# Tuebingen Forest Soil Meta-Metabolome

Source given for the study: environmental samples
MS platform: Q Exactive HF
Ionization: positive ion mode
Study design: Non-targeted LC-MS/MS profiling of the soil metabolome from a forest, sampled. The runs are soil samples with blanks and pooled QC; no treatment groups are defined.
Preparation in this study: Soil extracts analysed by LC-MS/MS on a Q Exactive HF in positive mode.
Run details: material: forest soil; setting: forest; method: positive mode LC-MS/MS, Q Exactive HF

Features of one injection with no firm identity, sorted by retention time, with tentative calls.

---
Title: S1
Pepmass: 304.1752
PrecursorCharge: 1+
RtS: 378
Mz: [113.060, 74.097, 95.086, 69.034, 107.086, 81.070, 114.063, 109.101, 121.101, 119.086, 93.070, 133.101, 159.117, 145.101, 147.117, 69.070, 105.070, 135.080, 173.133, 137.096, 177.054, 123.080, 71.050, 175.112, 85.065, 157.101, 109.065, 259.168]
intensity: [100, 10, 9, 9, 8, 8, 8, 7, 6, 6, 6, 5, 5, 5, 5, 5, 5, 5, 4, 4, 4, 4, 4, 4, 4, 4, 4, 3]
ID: Tentatively C=C(C)C(=O)OCCOCCOCCOC(=O)C(=C)C (C14H22O6, [M+NH4]+).
Peak formulas, by exact mass: 69.034: C4H5O+; 69.070: C5H9+; 81.070: C6H9+; 93.070: C7H9+; 95.086: C7H11+; 105.070: C8H9+; 107.086: C8H11+; 109.101: C8H13+; 113.060: C6H9O2+; 119.086: C9H11+; 123.080: C8H11O+; 135.080: C9H11O+; 137.096: C9H13O+; 173.133: C13H17+
Possible structures for C14H22O6 [M+NH4]+ (probability): C=C(C)C(=O)OCCOCCOCCOC(=O)C(=C)C: 0.56; other: 0.44

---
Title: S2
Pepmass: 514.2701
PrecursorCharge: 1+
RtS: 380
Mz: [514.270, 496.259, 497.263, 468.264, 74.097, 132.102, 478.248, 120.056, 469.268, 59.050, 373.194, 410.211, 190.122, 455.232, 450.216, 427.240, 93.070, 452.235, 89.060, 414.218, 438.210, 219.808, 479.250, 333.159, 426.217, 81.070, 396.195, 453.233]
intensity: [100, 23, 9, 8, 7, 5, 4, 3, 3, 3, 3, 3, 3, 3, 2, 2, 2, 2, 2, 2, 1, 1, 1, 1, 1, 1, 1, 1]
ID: Neutral losses: CH2O2 to 468.264. Low-mass fragments fit 132.102 C6H14NO2+, 120.056 C6H6N3+, 93.070 C7H9+, 89.060 C4H9O2+, 81.070 C6H9+, 74.097 C4H12N+.

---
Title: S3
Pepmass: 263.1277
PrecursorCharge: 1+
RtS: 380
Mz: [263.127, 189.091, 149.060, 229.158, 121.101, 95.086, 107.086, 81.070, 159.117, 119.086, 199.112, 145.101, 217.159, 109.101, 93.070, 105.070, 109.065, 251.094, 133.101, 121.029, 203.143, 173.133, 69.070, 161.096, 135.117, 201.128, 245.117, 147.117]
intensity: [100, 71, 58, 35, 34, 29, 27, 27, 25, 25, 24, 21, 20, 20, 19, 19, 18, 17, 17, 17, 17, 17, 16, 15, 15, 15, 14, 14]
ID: C15H19O4+; most likely C15H18O4 as [M+H]+. No structure assigned.
Peak formulas, by exact mass: 69.070: C5H9+; 81.070: C6H9+; 93.070: C7H9+; 95.086: C7H11+; 105.070: C8H9+; 107.086: C8H11+; 109.065: C7H9O+; 109.101: C8H13+; 119.086: C9H11+; 121.029: C7H5O2+; 135.117: C10H15+; 149.060: C9H9O2+; 161.096: C11H13O+; 173.133: C13H17+; 189.091: C12H13O2+; 199.112: C14H15O+; 201.128: C14H17O+; 245.117: C15H17O3+; 263.127: precursor

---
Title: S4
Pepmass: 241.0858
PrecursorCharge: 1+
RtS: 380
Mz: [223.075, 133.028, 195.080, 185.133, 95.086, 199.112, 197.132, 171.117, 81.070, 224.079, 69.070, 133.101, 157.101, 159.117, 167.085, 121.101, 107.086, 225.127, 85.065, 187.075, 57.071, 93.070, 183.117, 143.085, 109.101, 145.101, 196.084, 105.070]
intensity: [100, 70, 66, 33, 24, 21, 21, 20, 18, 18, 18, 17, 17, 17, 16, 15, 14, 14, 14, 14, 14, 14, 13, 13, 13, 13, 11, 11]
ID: Composition C15H13O3+; not identified further.

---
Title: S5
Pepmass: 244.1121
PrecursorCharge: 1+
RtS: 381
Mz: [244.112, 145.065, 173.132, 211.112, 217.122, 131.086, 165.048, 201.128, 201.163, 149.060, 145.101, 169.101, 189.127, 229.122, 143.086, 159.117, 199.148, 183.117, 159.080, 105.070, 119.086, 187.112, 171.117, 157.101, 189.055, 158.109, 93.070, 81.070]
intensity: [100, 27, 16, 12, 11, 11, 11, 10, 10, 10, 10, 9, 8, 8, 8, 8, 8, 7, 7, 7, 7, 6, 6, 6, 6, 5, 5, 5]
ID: Low-mass fragments fit 119.086 C9H11+, 105.070 C8H9+, 93.070 C7H9+, 81.070 C6H9+.

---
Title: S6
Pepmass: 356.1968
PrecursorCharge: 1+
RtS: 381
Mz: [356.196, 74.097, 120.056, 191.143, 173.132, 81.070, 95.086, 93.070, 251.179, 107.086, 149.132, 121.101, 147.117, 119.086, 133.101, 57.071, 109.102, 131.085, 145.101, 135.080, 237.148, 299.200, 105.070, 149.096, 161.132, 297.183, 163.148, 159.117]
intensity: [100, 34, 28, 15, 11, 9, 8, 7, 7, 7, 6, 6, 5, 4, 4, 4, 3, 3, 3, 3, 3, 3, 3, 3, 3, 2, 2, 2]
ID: Candidate ion formulas, none certain: C20H26N3O3+, score 0.82. If right, neutral C20H25N3O3, [M+H]+. Assuming C20H26N3O3+: fragments: 251.179 C19H23+, 191.143 C13H19O+, 173.132 C13H17+, 163.148 C12H19+, 161.132 C12H17+, 149.132 C11H17+, 149.096 C10H13O+, 135.080 C9H11O+, 120.056 C6H6N3+, 119.086 C9H11+, 109.102 C8H13+, 107.086 C8H11+, 105.070 C8H9+, 95.086 C7H11+, 93.070 C7H9+, 81.070 C6H9+, 74.097 C4H12N+, 57.071 C4H9+.

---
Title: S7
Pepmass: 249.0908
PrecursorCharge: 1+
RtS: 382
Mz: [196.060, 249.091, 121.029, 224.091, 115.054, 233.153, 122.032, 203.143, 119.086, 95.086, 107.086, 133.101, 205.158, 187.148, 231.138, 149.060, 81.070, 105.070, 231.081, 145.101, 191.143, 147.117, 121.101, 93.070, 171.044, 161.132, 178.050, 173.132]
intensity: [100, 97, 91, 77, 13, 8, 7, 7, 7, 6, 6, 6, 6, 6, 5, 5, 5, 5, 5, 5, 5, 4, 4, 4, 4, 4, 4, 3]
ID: Ion formula probably C17H13O2+. This spectrum alone may not be enough to confirm it.

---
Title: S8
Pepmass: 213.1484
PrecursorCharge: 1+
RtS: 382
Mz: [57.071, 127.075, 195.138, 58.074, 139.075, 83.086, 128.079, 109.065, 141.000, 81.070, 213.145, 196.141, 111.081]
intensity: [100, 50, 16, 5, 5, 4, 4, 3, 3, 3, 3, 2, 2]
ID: C12H21O3+; most likely C12H20O3 as [M+H]+. No structure assigned.
Peak formulas, by exact mass: 57.071: C4H9+; 83.086: C6H11+; 127.075: C7H11O2+; 139.075: C8H11O2+; 195.138: C12H19O2+

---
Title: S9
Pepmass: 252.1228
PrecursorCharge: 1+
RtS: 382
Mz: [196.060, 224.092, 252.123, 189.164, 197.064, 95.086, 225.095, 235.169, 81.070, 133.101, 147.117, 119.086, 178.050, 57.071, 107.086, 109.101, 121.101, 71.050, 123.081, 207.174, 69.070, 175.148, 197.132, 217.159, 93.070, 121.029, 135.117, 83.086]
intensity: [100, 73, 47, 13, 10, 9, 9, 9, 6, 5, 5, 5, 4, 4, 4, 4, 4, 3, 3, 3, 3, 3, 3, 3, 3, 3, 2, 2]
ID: Tentatively CCOC(=O)c1cc(C(=O)OCC)c(C)nc1C (C13H17NO4, [M+H]+). Likely class: Pyridines and derivatives.
Peak formulas, by exact mass: 57.071: C4H9+; 81.070: C6H9+; 95.086: C7H11+; 107.086: C8H11+; 109.101: C8H13+; 119.086: C9H11+; 178.050: C9H8NO3+; 196.060: C9H10NO4+; 224.092: C11H14NO4+; 252.123: precursor
Possible structures for C13H17NO4 [M+H]+ (probability): CCOC(=O)c1cc(C(=O)OCC)c(C)nc1C: 0.68; diethyl 2-ethylpyridine-3,5-dicarboxylate, CCOC(=O)c1cnc(CC)c(C(=O)OCC)c1: 0.08; other: 0.24

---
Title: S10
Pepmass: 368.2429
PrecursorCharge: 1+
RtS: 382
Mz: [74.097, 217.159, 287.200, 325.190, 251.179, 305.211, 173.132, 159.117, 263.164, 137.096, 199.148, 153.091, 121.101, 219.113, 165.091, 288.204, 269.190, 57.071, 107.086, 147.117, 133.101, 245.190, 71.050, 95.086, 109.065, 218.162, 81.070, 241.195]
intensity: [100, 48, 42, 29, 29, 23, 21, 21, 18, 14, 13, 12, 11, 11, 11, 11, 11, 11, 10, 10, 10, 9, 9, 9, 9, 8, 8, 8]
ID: Composition C20H34NO5+; not identified further. This scan alone may not settle the call.
Peak formulas, by exact mass: 57.071: C4H9+; 71.050: C4H7O+; 81.070: C6H9+; 95.086: C7H11+; 107.086: C8H11+; 109.065: C7H9O+; 137.096: C9H13O+; 153.091: C9H13O2+; 165.091: C10H13O2+; 173.132: C13H17+; 199.148: C15H19+; 217.159: C15H21O+; 241.195: C18H25+; 245.190: C17H25O+; 251.179: C19H23+; 263.164: C16H23O3+; 269.190: C19H25O+; 287.200: C19H27O2+; 305.211: C19H29O3+

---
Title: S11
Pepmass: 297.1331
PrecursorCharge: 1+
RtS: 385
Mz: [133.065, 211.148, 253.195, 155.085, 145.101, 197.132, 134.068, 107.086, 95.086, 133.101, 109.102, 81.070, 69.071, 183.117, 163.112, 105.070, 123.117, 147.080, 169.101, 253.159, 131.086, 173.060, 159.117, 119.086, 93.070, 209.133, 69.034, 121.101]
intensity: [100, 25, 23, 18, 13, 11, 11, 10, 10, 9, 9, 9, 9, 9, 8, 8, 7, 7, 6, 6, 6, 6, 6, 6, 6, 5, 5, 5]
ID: C15H21O6+; most likely C15H20O6 as [M+H]+. No structure assigned.
Peak formulas, by exact mass: 69.034: C4H5O+; 69.071: C5H9+; 81.070: C6H9+; 93.070: C7H9+; 95.086: C7H11+; 105.070: C8H9+; 107.086: C8H11+; 109.102: C8H13+; 119.086: C9H11+; 123.117: C9H15+; 133.065: C9H9O+; 147.080: C10H11O+; 155.085: C12H11+; 163.112: C11H15O+; 169.101: C13H13+; 183.117: C14H15+

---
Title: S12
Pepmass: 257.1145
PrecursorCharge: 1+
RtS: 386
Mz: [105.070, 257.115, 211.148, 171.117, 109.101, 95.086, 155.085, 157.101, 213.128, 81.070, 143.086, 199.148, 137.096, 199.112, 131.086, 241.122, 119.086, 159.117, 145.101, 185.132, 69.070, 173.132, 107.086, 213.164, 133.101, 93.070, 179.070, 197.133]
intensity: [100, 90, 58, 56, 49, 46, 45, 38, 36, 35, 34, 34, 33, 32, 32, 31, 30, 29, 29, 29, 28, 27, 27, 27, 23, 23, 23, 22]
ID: Low-mass fragments fit 173.132 C13H17+, 171.117 C13H15+, 157.101 C12H13+, 143.086 C11H11+, 137.096 C9H13O+, 119.086 C9H11+, 109.101 C8H13+, 107.086 C8H11+, 105.070 C8H9+, 95.086 C7H11+, 93.070 C7H9+, 81.070 C6H9+.

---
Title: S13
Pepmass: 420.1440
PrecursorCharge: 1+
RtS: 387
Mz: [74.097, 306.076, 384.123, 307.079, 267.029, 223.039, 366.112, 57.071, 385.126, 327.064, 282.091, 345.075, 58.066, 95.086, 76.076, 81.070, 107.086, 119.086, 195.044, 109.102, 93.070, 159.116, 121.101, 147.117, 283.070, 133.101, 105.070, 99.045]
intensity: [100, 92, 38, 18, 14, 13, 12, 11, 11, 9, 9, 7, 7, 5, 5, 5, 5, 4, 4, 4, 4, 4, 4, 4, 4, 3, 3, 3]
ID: Ion formula probably C24H22NO6+.
Peak formulas, by exact mass: 57.071: C4H9+; 58.066: C3H8N+; 74.097: C4H12N+; 76.076: C3H10NO+; 81.070: C6H9+; 95.086: C7H11+; 107.086: C8H11+; 109.102: C8H13+; 119.086: C9H11+; 195.044: C13H7O2+; 306.076: C18H12NO4+; 366.112: C24H16NO3+; 384.123: C24H18NO4+
Possible structures for C24H21NO6 [M+H]+ (probability): Jadomycin, CCC(C)C1C(=O)OC2c3cc(C)cc(O)c3C3=C(C(=O)c4c(O)cccc4C3=O)N21: 0.20; other: 0.80

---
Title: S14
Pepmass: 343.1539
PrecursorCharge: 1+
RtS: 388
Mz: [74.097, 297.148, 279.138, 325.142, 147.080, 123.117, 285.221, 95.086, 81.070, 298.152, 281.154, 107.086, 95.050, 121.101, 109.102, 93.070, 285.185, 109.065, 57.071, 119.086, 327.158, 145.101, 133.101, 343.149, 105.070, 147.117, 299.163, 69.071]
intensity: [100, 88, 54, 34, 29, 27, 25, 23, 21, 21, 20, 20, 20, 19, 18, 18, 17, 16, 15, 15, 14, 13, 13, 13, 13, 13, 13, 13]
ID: C20H23O5+; most likely C20H22O5 as [M+H]+. No structure assigned.
Peak formulas, by exact mass: 57.071: C4H9+; 69.071: C5H9+; 81.070: C6H9+; 93.070: C7H9+; 95.050: C6H7O+; 95.086: C7H11+; 105.070: C8H9+; 107.086: C8H11+; 109.065: C7H9O+; 109.102: C8H13+; 119.086: C9H11+; 123.117: C9H15+; 147.080: C10H11O+; 279.138: C19H19O2+; 281.154: C19H21O2+; 297.148: C19H21O3+

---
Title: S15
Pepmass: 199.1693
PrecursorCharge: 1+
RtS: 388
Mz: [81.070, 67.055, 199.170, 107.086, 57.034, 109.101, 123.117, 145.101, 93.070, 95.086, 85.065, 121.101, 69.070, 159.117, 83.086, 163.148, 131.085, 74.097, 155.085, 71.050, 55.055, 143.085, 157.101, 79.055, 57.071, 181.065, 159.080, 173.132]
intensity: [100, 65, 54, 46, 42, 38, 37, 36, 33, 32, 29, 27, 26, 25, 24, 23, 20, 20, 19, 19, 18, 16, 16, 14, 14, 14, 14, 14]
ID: C12H23O2+; most likely C12H22O2 as [M+H]+. No structure assigned.
Peak formulas, by exact mass: 55.055: C4H7+; 57.034: C3H5O+; 57.071: C4H9+; 67.055: C5H7+; 69.070: C5H9+; 71.050: C4H7O+; 79.055: C6H7+; 81.070: C6H9+; 83.086: C6H11+; 85.065: C5H9O+; 93.070: C7H9+; 95.086: C7H11+; 107.086: C8H11+; 109.101: C8H13+; 123.117: C9H15+; 163.148: C12H19+; 199.170: precursor

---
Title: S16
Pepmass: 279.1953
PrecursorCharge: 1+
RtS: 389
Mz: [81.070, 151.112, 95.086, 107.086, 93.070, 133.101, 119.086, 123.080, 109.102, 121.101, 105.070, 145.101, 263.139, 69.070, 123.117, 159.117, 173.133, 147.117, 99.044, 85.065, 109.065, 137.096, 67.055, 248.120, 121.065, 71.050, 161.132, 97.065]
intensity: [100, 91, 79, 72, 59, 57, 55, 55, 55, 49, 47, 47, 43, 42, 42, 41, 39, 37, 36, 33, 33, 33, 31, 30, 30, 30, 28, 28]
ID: Candidate ion formulas, none certain: C17H27O3+, score 0.88. Assuming C17H27O3+: fragments: 173.133 C13H17+, 161.132 C12H17+, 151.112 C10H15O+, 137.096 C9H13O+, 123.117 C9H15+, 123.080 C8H11O+, 121.065 C8H9O+, 119.086 C9H11+, 109.102 C8H13+, 109.065 C7H9O+, 107.086 C8H11+, 105.070 C8H9+, 99.044 C5H7O2+, 97.065 C6H9O+, 95.086 C7H11+, 93.070 C7H9+, 85.065 C5H9O+, 81.070 C6H9+, 71.050 C4H7O+, 69.070 C5H9+, 67.055 C5H7+.

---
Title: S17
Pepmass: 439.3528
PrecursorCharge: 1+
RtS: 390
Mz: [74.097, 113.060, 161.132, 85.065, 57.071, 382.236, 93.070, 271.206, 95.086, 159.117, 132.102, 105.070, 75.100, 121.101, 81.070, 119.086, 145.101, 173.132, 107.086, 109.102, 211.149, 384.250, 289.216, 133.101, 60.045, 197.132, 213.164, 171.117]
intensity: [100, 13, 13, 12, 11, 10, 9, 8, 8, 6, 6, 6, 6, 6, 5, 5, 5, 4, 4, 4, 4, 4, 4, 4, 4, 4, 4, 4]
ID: Ion formula probably C25H47N2O4+.
Peak formulas, by exact mass: 57.071: C4H9+; 74.097: C4H12N+; 81.070: C6H9+; 85.065: C5H9O+; 93.070: C7H9+; 95.086: C7H11+; 105.070: C8H9+; 107.086: C8H11+; 109.102: C8H13+; 113.060: C6H9O2+; 119.086: C9H11+; 132.102: C6H14NO2+; 161.132: C12H17+; 173.132: C13H17+; 211.149: C16H19+

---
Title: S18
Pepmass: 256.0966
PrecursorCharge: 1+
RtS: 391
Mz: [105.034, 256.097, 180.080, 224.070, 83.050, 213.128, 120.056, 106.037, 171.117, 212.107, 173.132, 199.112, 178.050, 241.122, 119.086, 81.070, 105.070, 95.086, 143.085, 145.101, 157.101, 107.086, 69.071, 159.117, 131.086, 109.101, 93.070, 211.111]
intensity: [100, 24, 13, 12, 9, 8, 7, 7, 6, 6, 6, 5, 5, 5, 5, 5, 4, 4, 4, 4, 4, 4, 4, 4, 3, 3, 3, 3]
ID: C15H14NO3+; most likely C15H13NO3 as [M+H]+. No structure assigned.
Peak formulas, by exact mass: 81.070: C6H9+; 83.050: C5H7O+; 105.034: C7H5O+; 105.070: C8H9+; 119.086: C9H11+; 143.085: C11H11+; 178.050: C9H8NO3+; 180.080: C13H10N+; 212.107: C14H14NO+; 224.070: C14H10NO2+; 256.097: precursor
Possible structures for C15H13NO3 [M+H]+ (probability): ketorolac, O=C(c1ccccc1)c1ccc2n1CCC2C(=O)O: 0.25; other: 0.75

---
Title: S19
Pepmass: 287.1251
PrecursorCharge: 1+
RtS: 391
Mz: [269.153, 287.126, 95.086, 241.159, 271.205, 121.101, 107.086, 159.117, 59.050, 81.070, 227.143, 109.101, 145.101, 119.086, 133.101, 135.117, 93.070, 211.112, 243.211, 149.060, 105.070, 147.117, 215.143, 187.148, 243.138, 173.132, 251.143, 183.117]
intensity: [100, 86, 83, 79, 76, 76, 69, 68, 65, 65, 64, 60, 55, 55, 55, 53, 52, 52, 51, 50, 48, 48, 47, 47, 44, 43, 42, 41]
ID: Ion formula probably C15H20NaO4+.
Peak formulas, by exact mass: 59.050: C3H7O+; 81.070: C6H9+; 93.070: C7H9+; 95.086: C7H11+; 105.070: C8H9+; 107.086: C8H11+; 109.101: C8H13+; 119.086: C9H11+; 135.117: C10H15+; 149.060: C9H9O2+; 173.132: C13H17+; 183.117: C14H15+; 211.112: C15H15O+; 287.126: precursor
